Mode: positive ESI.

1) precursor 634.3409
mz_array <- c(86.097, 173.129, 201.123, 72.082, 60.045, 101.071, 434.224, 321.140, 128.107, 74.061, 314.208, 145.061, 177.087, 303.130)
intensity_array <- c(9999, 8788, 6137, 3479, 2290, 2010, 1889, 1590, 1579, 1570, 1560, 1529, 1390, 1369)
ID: Tentative composition C26H48N7O11+. CE 27.5.
Possible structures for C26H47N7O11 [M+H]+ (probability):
- CCC(C)C(N)C(=O)NC(CC(C)C)C(=O)NC(CO)C(=O)NC(CO)C(=O)NC(C(=O)NC(CC(N)=O)C(=O)O)C(C)O: 9%
- CCC(C)C(NC(=O)C(NC(=O)C(CO)NC(=O)C(NC(=O)C(N)CC(N)=O)C(C)O)C(C)C)C(=O)NC(C(=O)O)C(C)O: 4%
- something else: 87%

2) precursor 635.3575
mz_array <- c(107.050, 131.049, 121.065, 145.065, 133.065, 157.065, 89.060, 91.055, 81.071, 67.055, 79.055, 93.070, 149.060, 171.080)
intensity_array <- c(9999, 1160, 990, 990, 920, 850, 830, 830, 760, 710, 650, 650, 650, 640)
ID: Tentative composition C38H51O8+. CE 27.5.

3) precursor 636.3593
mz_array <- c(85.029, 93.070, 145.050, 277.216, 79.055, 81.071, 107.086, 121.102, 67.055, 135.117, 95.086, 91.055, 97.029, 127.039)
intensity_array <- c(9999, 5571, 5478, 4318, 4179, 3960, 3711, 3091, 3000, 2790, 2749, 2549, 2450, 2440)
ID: Tentative composition C30H54NO13+. CE 27.5.
Possible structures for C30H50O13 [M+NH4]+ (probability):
- CC(C=CCC=CCC=CCCCCCCCC(=O)O)OC1OC(CO)C(O)C(O)C1OC1OC(CO)C(O)C(O)C1O: 14%
- something else: 86%

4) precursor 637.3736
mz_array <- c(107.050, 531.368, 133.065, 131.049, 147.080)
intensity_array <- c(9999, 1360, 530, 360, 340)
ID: Tentative composition C38H53O8+. CE 27.5.

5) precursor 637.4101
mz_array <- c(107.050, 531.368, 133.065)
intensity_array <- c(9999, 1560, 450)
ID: Small ions: 107.050 C7H7O+. Formula candidates: C39H57O7+ (score 0.83, explains 93%). Top candidate: [M+H]+ of C39H56O7. CE 27.5.

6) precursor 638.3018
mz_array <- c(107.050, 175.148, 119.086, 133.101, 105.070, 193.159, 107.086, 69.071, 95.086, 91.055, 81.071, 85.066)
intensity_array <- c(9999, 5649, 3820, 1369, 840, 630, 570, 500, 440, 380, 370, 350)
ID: C28H48NO15+; most likely C28H44O15 as [M+NH4]+. No structure assigned. CE 27.5.

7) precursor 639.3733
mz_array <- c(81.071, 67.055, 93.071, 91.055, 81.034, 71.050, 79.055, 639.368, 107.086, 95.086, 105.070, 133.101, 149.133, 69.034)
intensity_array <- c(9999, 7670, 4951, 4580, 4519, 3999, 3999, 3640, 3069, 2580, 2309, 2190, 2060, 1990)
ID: Small ions: 93.071 C7H9+, 91.055 C7H7+, 81.071 C6H9+, 81.034 C5H5O+, 79.055 C6H7+. CE 27.5.

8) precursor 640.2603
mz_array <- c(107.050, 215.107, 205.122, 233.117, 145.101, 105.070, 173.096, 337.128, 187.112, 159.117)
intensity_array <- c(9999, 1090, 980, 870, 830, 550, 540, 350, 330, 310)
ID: C30H42NO14+; most likely C30H38O14 as [M+NH4]+. No structure assigned. CE 27.5.

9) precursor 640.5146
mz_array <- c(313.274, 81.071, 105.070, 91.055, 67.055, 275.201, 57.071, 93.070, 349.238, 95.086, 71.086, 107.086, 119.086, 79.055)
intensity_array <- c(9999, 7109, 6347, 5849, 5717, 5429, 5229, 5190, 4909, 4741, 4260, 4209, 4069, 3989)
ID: C37H70NO7+; most likely C37H66O7 as [M+NH4]+. No structure assigned. CE 27.5.

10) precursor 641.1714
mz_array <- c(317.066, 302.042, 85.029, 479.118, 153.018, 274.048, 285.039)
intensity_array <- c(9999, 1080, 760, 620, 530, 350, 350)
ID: Precursor loses C12H20O10 to 317.066. C28H33O17+; most likely C28H32O17 as [M+H]+. No structure assigned. Likely class: Flavonoids. CE 27.5.
Possible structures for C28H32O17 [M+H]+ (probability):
- Isorhamnetin 3-gentiobioside, COc1cc(-c2oc3cc(O)cc(O)c3c(=O)c2OC2OC(COC3OC(CO)C(O)C(O)C3O)C(O)C(O)C2O)ccc1O: 30%
- Isorhamnetin 3-sophoroside, COc1cc(-c2oc3cc(O)cc(O)c3c(=O)c2OC2OC(CO)C(O)C(O)C2OC2OC(CO)C(O)C(O)C2O)ccc1O: 9%
- RH-Mpap, COc1cc(O)c2c(=O)c(OC3OC(CO)C(O)C(O)C3OC3OC(CO)C(O)C(O)C3O)c(-c3ccc(O)c(O)c3)oc2c1: 3%
- something else: 58%

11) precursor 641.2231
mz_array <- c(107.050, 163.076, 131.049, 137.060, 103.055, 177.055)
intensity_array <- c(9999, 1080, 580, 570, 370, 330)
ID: Tentative composition C33H37O13+. CE 27.5.

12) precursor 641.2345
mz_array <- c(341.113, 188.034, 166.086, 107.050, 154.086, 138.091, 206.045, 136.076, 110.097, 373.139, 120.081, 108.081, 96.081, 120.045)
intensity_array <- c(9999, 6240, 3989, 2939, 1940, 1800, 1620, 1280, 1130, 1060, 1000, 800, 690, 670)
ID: Small ions: 154.086 C8H12NO2+, 138.091 C8H12NO+, 136.076 C8H10NO+, 110.097 C7H12N+, 107.050 C7H7O+. Formula candidates: C32H37N2O12+ (score 0.16, explains 93%). CE 27.5.

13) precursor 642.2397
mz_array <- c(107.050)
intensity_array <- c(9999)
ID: [M+NH4]+ of C29H36O15; a weak lead is Bletilloside A, COc1cc(C=CC(=O)OCc2ccc(OC3OC(CO)C(O)C(O)C3O)cc2)ccc1OC1OC(CO)C(O)C(O)C1O or something close to it. CE 27.5.
Possible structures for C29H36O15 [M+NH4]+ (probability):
- Bletilloside A, COc1cc(C=CC(=O)OCc2ccc(OC3OC(CO)C(O)C(O)C3O)cc2)ccc1OC1OC(CO)C(O)C(O)C1O: 51%
- something else: 49%

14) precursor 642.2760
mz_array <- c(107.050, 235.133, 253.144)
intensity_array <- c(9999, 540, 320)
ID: Tentative composition C30H44NO14+. CE 27.5.

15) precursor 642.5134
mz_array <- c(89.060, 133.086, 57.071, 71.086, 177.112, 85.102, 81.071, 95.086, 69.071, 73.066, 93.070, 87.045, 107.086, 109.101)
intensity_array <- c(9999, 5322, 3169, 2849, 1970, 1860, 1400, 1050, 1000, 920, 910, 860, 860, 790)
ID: Tentative composition C33H72NO10+. The call may need more than this one scan. CE 27.5.
Possible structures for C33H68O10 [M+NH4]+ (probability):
- CCCCCCCCCCCCCCCOCCOCCOCCOCCOCCOCCOCCOCCOCCO: 25%
- something else: 75%

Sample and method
Organism listed for the study: Bletilla striata
Instrument: Q Exactive
Data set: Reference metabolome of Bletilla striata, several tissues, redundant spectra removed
